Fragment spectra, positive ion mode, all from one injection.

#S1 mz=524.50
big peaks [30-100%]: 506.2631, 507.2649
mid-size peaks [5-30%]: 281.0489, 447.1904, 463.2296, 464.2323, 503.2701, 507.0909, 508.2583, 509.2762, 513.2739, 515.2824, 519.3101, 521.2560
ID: Reads as siloxane background ion. This scan alone may not settle the call. Retention 942 s.

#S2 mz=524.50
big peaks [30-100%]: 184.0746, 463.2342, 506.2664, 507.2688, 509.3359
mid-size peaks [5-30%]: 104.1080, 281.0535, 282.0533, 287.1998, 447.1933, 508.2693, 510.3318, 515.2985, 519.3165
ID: Reads as siloxane background ion. This scan alone may not settle the call. Retention 946 s.

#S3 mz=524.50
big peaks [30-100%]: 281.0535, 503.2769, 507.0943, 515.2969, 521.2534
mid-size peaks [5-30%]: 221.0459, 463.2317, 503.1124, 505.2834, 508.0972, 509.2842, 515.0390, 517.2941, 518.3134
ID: Reads as siloxane background ion. This scan alone may not settle the call. Retention 937 s.

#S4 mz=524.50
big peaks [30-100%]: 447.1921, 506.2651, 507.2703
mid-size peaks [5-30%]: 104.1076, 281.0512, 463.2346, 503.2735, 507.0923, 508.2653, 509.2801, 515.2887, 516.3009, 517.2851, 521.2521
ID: Reads as siloxane background ion. This scan alone may not settle the call. Retention 941 s.

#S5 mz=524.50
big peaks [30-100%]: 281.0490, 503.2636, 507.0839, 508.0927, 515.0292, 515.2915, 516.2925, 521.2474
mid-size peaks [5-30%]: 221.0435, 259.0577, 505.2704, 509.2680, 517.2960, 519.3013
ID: Reads as siloxane background ion. This scan alone may not settle the call. Retention 936 s.

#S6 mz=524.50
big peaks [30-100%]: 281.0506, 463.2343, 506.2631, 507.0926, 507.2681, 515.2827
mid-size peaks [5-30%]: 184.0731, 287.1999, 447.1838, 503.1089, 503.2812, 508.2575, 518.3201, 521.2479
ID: Reads as siloxane background ion. This scan alone may not settle the call. Retention 939 s.

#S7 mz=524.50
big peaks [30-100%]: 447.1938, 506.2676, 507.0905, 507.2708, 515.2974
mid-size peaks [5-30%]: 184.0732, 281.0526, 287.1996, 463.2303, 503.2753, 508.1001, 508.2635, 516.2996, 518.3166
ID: Reads as siloxane background ion. This scan alone may not settle the call. Retention 940 s.

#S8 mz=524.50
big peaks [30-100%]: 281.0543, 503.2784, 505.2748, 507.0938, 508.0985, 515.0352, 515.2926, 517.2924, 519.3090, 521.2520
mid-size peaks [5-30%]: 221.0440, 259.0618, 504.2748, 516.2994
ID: Reads as siloxane background ion. This scan alone may not settle the call. Retention 937 s.

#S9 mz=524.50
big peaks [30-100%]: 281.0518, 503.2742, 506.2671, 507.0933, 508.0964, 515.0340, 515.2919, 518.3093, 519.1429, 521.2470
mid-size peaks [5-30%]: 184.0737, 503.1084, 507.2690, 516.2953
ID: Reads as siloxane background ion. This scan alone may not settle the call. Retention 938 s.

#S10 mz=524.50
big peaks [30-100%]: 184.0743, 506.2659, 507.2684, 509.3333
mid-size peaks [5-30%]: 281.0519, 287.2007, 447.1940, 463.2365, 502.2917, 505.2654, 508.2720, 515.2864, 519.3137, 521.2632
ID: Reads as siloxane background ion. This scan alone may not settle the call. Retention 945 s.

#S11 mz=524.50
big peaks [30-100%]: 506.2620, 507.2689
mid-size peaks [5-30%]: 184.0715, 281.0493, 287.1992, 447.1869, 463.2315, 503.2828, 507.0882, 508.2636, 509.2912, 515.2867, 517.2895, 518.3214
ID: Reads as siloxane background ion. This scan alone may not settle the call. Retention 944 s.

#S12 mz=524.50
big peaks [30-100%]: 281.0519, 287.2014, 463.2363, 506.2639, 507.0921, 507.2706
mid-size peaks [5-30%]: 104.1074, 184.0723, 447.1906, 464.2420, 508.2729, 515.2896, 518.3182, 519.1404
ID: Reads as siloxane background ion. This scan alone may not settle the call. Retention 943 s.

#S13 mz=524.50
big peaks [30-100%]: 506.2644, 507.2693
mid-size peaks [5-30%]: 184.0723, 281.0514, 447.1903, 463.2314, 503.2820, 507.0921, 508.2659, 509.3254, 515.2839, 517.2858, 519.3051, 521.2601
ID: Reads as siloxane background ion. This scan alone may not settle the call. Retention 944 s.

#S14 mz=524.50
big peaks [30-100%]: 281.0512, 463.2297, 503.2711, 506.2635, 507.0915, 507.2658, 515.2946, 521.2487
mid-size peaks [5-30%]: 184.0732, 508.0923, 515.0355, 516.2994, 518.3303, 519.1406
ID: Reads as siloxane background ion. This scan alone may not settle the call. Retention 939 s.

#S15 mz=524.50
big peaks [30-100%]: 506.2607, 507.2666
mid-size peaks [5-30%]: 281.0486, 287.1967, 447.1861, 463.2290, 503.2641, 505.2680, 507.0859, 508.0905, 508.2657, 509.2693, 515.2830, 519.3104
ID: Reads as siloxane background ion. This scan alone may not settle the call. Retention 941 s.

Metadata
Organism or sample type: Homo sapiens
Instrument: TripleTOF 5600+
Sample: method: SWATH positive mode; material: serum; clinical group: NASH without carcinoma
Title: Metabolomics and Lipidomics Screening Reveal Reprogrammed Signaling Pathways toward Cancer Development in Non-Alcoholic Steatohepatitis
Keywords: NASH, HCC, Cancer, Metabolomics
Accession: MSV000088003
